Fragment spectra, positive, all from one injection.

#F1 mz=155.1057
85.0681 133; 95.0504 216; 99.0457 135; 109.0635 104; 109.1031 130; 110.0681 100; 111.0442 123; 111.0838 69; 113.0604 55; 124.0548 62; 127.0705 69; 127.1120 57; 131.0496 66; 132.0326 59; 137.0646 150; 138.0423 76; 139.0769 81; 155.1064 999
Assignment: Losses from the precursor: CO to 127.1120, C2H6O to 109.0635. Fragments with one fitting formula: 127.1120 C8H15O+, 113.0604 C6H9O2+, 111.0442 C6H7O2+. Eluted at 75 s.

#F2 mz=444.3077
86.0950 199; 125.0976 42; 163.1593 40; 186.1499 999 = C10H20NO2+; 187.1533 112; 214.1444 316 = C11H20NO3+; 314.1988 319 = C19H26N2O2+•; 399.2849 965 = C21H39N2O5+ loss of CH3NO; 400.2859 178; 401.1662 70; 401.2801 62; 419.1812 59; 425.3466 42; 426.3024 55; 427.2814 444 = C22H39N2O6+ loss of NH3; 428.2912 121
Assignment: Likely formula C22H38N2O6 ([M+NH4]+, ion C22H42N3O6+). Class: Peptidomimetics. Eluted at 347 s.
Ranked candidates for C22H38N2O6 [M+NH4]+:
- CC(C)C1OC(=O)C(C(C)C)N(C)C(=O)C(C(C)C)OC(=O)C(C(C)C)N(C)C1=O (0.31)
- other (0.69)

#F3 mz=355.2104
93.0714 112; 107.0858 150 = C8H11+; 119.0863 106 = C9H11+; 124.0396 86; 125.0964 76 = C8H13O+; 145.1009 86 = C11H13+; 157.1021 94 = C12H13+ loss of C7H18O6; 167.1078 999 = C10H15O2+ loss of C9H16O4; 169.1023 74 = C13H13+ loss of C6H18O6; 189.1191 168; 200.0880 78; 247.1780 76; 319.1923 88; 319.2243 92; 321.1876 118; 337.2522 96; 353.2246 174; 355.2090 92 = C19H31O6+ (precursor)
Assignment: Tentative composition C19H31O6+. A better scan would help confirm this. Eluted at 270 s.

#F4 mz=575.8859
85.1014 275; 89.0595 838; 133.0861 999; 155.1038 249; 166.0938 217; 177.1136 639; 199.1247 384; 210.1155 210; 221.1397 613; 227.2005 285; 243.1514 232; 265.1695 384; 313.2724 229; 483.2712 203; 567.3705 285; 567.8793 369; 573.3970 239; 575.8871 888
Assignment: Fragments with one fitting formula: 133.0861 C6H13O3+, 89.0595 C4H9O2+, 85.1014 C6H13+. Commonly read as 133.0861 (polyethylene glycol unit), 89.0595 (polyethylene glycol unit), though other structures fit. Eluted at 360 s.

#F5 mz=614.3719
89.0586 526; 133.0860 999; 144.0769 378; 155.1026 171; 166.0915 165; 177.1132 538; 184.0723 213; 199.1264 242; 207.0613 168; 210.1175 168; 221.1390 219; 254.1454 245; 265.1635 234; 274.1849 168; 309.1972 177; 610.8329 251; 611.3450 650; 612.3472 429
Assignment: Fragments with one fitting formula: 144.0769 C5H10N3O2+, 133.0860 C6H13O3+. Commonly read as 133.0860 (polyethylene glycol unit), though other structures fit. Eluted at 228 s.

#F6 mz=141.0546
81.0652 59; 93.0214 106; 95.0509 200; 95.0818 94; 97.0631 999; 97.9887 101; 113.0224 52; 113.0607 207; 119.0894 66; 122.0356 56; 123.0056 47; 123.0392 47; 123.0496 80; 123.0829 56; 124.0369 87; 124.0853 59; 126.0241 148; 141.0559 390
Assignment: Likely formula C7H8O3 ([M+H]+, ion C7H9O3+). Eluted at 38 s.

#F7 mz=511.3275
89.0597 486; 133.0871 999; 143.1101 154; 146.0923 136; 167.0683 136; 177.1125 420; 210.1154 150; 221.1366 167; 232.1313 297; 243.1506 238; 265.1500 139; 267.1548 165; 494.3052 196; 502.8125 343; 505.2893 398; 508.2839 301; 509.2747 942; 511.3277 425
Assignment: Fragments with one fitting formula: 146.0923 C5H12N3O2+, 89.0597 C4H9O2+. Commonly read as 89.0597 (polyethylene glycol unit), though other structures fit. Eluted at 198 s.

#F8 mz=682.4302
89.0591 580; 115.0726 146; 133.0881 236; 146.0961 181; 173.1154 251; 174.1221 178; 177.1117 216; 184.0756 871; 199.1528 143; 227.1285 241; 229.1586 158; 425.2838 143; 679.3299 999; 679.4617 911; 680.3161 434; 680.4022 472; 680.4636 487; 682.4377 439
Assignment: Fragments with one fitting formula: 146.0961 C10H12N+. Eluted at 312 s.

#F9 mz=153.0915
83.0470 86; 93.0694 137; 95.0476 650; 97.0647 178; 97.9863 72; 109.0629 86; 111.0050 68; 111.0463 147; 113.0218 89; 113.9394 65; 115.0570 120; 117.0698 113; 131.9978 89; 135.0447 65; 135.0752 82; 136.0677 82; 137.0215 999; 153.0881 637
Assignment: Losses from the precursor: 2 H2O to 117.0698, C2H4O2 to 93.0694. Fragments with one fitting formula: 97.0647 C6H9O+, 93.0694 C7H9+. Eluted at 36 s.

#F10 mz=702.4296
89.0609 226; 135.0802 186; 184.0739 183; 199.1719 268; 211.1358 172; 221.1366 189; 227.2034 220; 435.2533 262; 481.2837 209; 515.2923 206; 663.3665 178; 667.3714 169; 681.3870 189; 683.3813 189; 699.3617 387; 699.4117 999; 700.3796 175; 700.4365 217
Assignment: Fragments with one fitting formula: 135.0802 C9H11O+. Eluted at 331 s.

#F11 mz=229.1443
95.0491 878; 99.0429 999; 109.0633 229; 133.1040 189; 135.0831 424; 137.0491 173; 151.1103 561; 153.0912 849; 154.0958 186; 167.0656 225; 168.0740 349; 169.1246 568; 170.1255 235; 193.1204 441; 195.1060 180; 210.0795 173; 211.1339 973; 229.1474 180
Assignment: Composition C12H21O4+; not identified further. A better scan would help confirm this. Eluted at 119 s.

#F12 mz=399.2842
81.0684 60; 86.0947 218; 125.0902 51; 173.1918 46; 175.1464 49; 186.1485 682 = C10H20NO2+; 189.1650 44; 198.0910 47 = C13H12NO+; 209.1469 53; 214.1436 169 = C11H20NO3+ loss of C10H19NO2; 233.8877 43; 282.2788 999 = C18H36NO+ loss of C3H3NO4; 283.2801 133; 302.0716 46; 314.1994 67; 381.2750 70 = C21H37N2O4+ loss of H2O; 397.2737 82; 399.2816 306 = C21H39N2O5+ (precursor)
Assignment: Tentative composition C21H39N2O5+. Possibly formed in the source. Eluted at 349 s.

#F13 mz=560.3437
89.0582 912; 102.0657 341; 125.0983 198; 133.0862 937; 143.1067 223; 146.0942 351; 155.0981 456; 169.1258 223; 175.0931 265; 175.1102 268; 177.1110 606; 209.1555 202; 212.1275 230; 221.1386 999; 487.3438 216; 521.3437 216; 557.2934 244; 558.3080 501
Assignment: Fragments with one fitting formula: 143.1067 C8H15O2+, 133.0862 C6H13O3+, 102.0657 C3H8N3O+. Commonly read as 133.0862 (polyethylene glycol unit), though other structures fit. Eluted at 238 s.

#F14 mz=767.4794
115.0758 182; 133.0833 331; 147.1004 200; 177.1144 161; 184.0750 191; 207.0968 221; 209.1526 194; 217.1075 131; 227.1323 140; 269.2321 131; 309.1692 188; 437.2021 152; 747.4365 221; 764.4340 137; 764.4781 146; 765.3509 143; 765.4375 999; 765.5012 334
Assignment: Fragments with one fitting formula: 115.0758 C6H11O2+. Eluted at 330 s.

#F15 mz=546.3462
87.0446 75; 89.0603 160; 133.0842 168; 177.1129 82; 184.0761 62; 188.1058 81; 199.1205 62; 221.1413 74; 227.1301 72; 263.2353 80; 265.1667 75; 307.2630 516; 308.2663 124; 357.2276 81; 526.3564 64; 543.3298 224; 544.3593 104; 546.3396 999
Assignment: Fragments with one fitting formula: 89.0603 C4H9O2+, 87.0446 C4H7O2+. Commonly read as 89.0603 (polyethylene glycol unit), though other structures fit. Eluted at 353 s.

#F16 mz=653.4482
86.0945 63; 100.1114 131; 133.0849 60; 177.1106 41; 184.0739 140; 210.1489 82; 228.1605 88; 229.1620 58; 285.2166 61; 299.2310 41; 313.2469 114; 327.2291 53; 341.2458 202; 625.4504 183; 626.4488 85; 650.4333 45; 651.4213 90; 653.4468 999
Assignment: Not annotated. Eluted at 412 s.

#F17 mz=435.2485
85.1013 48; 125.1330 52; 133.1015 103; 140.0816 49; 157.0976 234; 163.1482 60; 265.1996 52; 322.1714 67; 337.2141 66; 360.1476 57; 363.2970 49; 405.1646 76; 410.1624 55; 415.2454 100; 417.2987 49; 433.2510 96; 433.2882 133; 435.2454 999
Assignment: Fragments with one fitting formula: 163.1482 C12H19+, 157.0976 C7H13N2O2+, 140.0816 C6H10N3O+, 133.1015 C10H13+, 125.1330 C9H17+, 85.1013 C6H13+. Eluted at 331 s.
